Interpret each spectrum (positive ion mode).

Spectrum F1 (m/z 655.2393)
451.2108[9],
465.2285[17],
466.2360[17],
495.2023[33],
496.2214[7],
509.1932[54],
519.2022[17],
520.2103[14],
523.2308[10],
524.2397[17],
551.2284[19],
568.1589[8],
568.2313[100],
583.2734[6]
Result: Candidate ion formulas, none certain: C35H35N4O9+ (score 0.15, explains 94%). RT 19.5 min.

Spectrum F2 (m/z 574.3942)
59.0490[8] "C3H7O+",
71.0853[10] "C5H11+",
85.1010[8] "C6H13+",
87.0438[6] "C4H7O2+",
117.0545[100] "C5H9O3+",
118.0578[4],
121.0646[10] "C8H9O+",
147.0804[6] "C10H11O+",
161.0810[5] "C7H13O4+",
165.0910[5] "C10H13O2+",
247.2056[22] "C17H27O+",
291.2320[13] "C19H31O2+"
Result: Tentatively CCCCCCCCCc1ccc(OCCOCCOCCOCCOCCOCCOCC(=O)OC)cc1 or a related isomer (C30H52O9, [M+NH4]+). Estimated probability 0.53. RT 20.2 min.
Chance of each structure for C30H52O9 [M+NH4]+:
  CCCCCCCCCc1ccc(OCCOCCOCCOCCOCCOCCOCC(=O)OC)cc1, p=0.41
  CCCCCCCCCc1ccc(OCCOCCOCCOCCOCCOCCOCCC(=O)O)cc1, p=0.19
  none of these, p=0.40

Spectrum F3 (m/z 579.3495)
155.0314[26] "C5H8NaO4+",
155.0672[9] "C6H12NaO3+",
199.0576[29] "C7H12NaO5+",
216.0606[11],
227.0891[23] "C9H16NaO5+",
243.0843[12] "C9H16NaO6+",
271.1516[11] "C12H24NaO5+",
287.1465[11] "C12H24NaO6+",
315.1419[20] "C13H24NaO7+",
331.1357[13] "C13H24NaO8+",
359.1671[9] "C15H28NaO8+",
453.2105[17],
493.2408[100] "C24H38NaO9+ loss of C6H14",
494.2436[27]
Result: Tentatively CCCCCCCCCc1ccc(OCCOCCOCCOCCOCCOCCOCC(=O)OC)cc1 or a related isomer (C30H52O9, [M+Na]+). Another ion of the same compound would help confirm this. Estimated probability 0.52. RT 20.2 min.

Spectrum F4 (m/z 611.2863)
115.0868[5] "C5H11N2O+",
121.1012[7] "C9H13+",
184.0736[7],
262.2522[12],
478.2459[8],
479.2556[7],
507.2391[33] "C31H31N4O3+",
508.2563[6],
551.1974[8],
551.2652[100] "C33H35N4O4+ loss of C2H4O2",
552.2847[18] "C34H38N3O4+ loss of CHNO2",
567.2792[28],
568.2812[5],
593.2980[15]
Result: Ion formula probably C35H39N4O6+. Estimated probability 0.51. RT 19.4 min.

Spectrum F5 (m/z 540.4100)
59.0489[5] "C3H7O+",
89.0594[25] "C4H9O2+",
117.0544[100] "C5H9O3+",
133.0857[19] "C6H13O3+",
161.0807[6] "C7H13O4+"
Result: Likely CCCCCCCCCCCCOCCOCCOCCOCCOCCOCCOCC(=O)OC or a close isomer (C27H54O9, [M+NH4]+). Estimated probability 0.76. RT 20.1 min.
Chance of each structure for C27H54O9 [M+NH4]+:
  CCCCCCCCCCCCOCCOCCOCCOCCOCCOCCOCC(=O)OC, p=0.76
  none of these, p=0.24

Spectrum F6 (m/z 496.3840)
59.0489[5] "C3H7O+",
89.0595[22] "C4H9O2+",
117.0545[100] "C5H9O3+",
118.0578[5],
133.0858[15] "C6H13O3+",
161.0808[5] "C7H13O4+"
Result: Likely CCCCCCCCCCCCOCCOCCOCCOCCOCCOCC(=O)OC or a close isomer (C25H50O8, [M+NH4]+). Estimated probability 0.72. RT 20.1 min.
Chance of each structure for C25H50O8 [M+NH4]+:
  CCCCCCCCCCCCOCCOCCOCCOCCOCCOCC(=O)OC, p=0.72
  none of these, p=0.28

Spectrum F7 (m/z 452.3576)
59.0489[5] "C3H7O+",
89.0595[15] "C4H9O2+",
117.0544[100] "C5H9O3+",
131.0701[4] "C6H11O3+",
133.0857[17] "C6H13O3+",
161.0809[4] "C7H13O4+"
Result: Tentatively CCCCCCCCCCCCOCCOCCOCCOCCOCC(=O)OC or a related isomer (C23H46O7, [M+NH4]+). Likely class: Carboxylic acids and derivatives. Estimated probability 0.62. RT 20.2 min.
Chance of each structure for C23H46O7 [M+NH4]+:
  CCCCCCCCCCCCOCCOCCOCCOCCOCC(=O)OC, p=0.62
  CCCCCCCCCCCCOCCOCCOCCOCCOCCC(=O)O, p=0.04
  none of these, p=0.34

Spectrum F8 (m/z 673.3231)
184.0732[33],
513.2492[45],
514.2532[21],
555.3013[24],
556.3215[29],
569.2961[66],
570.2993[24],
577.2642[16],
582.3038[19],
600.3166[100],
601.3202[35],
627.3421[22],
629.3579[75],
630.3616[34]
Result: Unknown. RT 19.4 min.

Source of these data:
Source given for the study: environmental samples
Mass spectrometer: Q Exactive
Preparation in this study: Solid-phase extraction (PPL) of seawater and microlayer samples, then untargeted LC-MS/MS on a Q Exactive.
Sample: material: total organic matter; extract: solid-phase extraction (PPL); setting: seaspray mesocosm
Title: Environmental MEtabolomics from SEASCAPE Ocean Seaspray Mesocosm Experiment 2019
